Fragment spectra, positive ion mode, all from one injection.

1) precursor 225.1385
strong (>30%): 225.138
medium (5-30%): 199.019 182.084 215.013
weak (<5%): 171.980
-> The ion is C15H17N2+. A better scan would help confirm this. Elutes at 147 s.

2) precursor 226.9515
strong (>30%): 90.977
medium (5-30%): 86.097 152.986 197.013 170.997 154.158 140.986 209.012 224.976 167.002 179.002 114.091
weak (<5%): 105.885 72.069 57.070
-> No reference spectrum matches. No confident formula. Elutes at 15 s.

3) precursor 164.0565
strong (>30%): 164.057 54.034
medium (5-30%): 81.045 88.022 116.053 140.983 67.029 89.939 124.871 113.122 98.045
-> The ion is C6H6N5O+. Possibly formed in the source. Elutes at 116 s.

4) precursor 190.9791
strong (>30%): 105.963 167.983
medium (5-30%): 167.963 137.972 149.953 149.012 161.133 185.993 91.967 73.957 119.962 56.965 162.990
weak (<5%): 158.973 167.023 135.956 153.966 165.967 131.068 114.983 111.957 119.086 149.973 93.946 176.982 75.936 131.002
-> Likely inorganic or metal-containing ion. Elutes at 19 s.

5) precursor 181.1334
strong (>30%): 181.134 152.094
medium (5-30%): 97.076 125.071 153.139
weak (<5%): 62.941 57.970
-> Peaks explained: 125.071 C6H9N2O+, 97.076 C5H9N2+. Ion C10H17N2O+, likely [M+H]+ of C10H16N2O; structure open. Elutes at 158 s.

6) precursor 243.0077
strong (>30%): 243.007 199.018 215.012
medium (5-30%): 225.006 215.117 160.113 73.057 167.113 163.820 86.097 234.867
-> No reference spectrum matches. No confident formula. Mass differences fit CO to 215.012, CO2 to 199.018. Elutes at 86 s.

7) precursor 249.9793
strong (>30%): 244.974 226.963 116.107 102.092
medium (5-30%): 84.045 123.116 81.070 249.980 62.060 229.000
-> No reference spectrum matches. No confident formula. Elutes at 50 s.

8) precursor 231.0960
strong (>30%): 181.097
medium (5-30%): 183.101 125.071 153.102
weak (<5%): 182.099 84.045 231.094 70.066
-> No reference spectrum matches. No confident formula. Fragments with one fitting formula: 153.102 C8H13N2O+, 125.071 C6H9N2O+. Elutes at 63 s.

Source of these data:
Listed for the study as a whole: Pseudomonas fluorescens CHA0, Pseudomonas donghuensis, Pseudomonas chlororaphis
Instrument: Q Exactive HF
Preparation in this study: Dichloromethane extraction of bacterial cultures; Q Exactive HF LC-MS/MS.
Extract: dichloromethane
Study: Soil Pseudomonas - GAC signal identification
